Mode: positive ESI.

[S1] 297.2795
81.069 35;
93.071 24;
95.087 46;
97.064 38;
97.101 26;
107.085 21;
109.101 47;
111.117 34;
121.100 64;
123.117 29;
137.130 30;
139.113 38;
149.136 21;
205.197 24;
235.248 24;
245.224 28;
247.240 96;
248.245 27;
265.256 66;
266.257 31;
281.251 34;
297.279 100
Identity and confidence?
By mass alone: 123.117 C9H15+, 111.117 C8H15+, 109.101 C8H13+, 97.101 C7H13+. Retention 12.1 min.

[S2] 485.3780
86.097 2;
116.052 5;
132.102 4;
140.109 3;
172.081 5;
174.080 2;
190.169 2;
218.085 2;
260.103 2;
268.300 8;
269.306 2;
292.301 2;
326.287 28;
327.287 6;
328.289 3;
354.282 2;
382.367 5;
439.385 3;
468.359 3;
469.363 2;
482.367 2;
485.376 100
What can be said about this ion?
Ion C27H53N2O3S+, likely [M+H]+ of C27H52N2O3S; structure open. Likely class: Carboxylic acids and derivatives. (p = 0.89). Retention 12.1 min.
Peaks:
  485.376 C27H53N2O3S+ (precursor)
  382.367 C24H48NO2+
  354.282 C21H40NOS+
  326.287 C20H40NS+
  292.301 C20H38N+
  268.300 C18H38N+
  218.085 C9H16NO3S+
  132.102 C6H14NO2+
  116.052 C5H10NS+
  86.097 C5H12N+

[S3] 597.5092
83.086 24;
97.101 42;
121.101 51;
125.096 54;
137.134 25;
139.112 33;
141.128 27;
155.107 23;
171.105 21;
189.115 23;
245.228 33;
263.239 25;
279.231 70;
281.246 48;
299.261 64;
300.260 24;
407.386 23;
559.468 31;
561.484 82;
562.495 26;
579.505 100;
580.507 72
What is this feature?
Ion formula probably C36H69O6+. Retention 12.1 min.

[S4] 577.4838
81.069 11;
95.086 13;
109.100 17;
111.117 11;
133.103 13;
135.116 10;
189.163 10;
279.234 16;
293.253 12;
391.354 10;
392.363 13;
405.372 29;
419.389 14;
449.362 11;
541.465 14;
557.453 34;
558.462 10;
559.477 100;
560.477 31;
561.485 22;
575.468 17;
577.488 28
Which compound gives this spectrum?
Ion formula probably C36H65O5+. Retention 12.2 min.

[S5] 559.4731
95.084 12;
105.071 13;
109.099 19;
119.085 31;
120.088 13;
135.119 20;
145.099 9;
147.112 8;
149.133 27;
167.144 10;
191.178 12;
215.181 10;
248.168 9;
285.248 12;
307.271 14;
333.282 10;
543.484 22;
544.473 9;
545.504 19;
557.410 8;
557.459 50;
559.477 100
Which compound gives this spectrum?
By mass alone: 149.133 C11H17+, 105.071 C8H9+. Retention 12.2 min.

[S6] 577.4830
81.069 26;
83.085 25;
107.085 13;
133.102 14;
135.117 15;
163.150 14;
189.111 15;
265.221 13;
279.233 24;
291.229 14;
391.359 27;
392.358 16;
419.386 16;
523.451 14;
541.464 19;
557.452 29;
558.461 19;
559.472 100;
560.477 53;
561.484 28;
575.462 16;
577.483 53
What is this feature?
Ion formula C36H65O5+; adduct and structure open. This scan alone may not settle the call. (p = 0.91). Retention 12.2 min.
Peaks:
  577.483 C36H65O5+ (precursor)
  559.472 C36H63O4+ loss of H2O
  541.464 C36H61O3+ loss of 2 H2O
  523.451 C36H59O2+ loss of 3 H2O
  391.359 C26H47O2+
  279.233 C18H31O2+
  135.117 C10H15+
  133.102 C10H13+
  107.085 C8H11+
  83.085 C6H11+
  81.069 C6H9+

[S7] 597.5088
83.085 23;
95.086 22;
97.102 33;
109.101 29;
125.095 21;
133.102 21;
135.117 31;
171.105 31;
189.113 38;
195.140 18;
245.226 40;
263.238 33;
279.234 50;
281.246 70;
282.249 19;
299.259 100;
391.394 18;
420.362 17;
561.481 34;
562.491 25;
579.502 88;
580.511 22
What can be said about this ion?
Ion formula C36H69O6+; adduct and structure open. This scan alone may not settle the call. Retention 12.2 min.

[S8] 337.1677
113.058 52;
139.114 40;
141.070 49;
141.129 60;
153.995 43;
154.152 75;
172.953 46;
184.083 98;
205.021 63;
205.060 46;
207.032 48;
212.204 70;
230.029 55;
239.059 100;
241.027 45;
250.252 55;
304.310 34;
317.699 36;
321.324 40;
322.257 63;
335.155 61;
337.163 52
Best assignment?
By mass alone: 141.070 C11H9+. Retention 12.2 min.

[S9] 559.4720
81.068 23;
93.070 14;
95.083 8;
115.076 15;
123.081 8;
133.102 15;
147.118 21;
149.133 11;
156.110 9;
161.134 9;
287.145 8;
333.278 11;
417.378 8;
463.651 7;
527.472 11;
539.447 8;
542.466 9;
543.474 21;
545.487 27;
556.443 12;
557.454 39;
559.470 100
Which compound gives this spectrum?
Ion formula probably C36H63O4+. Retention 12.2 min.

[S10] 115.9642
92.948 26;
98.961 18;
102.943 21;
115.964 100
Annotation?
Likely inorganic or metal-containing ion. This scan alone may not settle the call. (p = 0.77). Retention 12.2 min.

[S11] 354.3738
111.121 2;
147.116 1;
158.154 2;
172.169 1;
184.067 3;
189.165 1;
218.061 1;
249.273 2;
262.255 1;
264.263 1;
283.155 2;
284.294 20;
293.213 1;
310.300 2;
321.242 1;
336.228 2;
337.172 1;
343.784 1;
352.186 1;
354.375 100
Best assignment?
[M+H]+ of C23H47NO; a weak lead is N-undecyldodecanamide, CCCCCCCCCCCNC(=O)CCCCCCCCCCC or something close to it. (p = 0.50). Retention 12.3 min.
Peaks:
  354.375 C23H48NO+ (precursor)
  284.294 C18H38NO+ loss of C5H10
  158.154 C9H20NO+

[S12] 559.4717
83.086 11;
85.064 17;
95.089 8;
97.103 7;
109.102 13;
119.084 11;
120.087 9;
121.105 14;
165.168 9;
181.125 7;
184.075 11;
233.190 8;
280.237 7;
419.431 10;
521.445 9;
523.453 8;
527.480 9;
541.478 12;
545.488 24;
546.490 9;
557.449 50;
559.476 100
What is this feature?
Losses from the precursor: 2 H2O to 523.453. By mass alone: 109.102 C8H13+, 83.086 C6H11+. Retention 12.3 min.

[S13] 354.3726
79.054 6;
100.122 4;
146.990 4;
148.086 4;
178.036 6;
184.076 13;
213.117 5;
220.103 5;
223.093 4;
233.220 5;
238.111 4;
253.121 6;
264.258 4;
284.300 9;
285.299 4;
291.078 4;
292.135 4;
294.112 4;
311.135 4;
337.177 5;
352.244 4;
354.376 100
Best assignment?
By mass alone: 148.086 C8H10N3+, 79.054 C6H7+. Retention 12.3 min.

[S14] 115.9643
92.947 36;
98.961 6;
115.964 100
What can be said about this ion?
Likely inorganic or metal-containing ion. This scan alone may not settle the call. (p = 0.74). Retention 12.3 min.

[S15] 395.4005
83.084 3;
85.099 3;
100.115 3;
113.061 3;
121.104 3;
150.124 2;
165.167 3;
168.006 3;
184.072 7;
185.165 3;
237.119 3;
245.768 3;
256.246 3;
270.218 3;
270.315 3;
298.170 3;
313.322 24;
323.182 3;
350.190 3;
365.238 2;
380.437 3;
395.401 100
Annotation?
Ion formula probably C25H51N2O+. This scan alone may not settle the call. Retention 12.4 min.

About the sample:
Species: Homo sapiens
MS platform: maXis 4G
Preparation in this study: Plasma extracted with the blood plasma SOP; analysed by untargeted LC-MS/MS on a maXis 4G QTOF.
Clinical group: healthy
Material: blood plasma
Data set: Nobel twin study blood plasma
Accession: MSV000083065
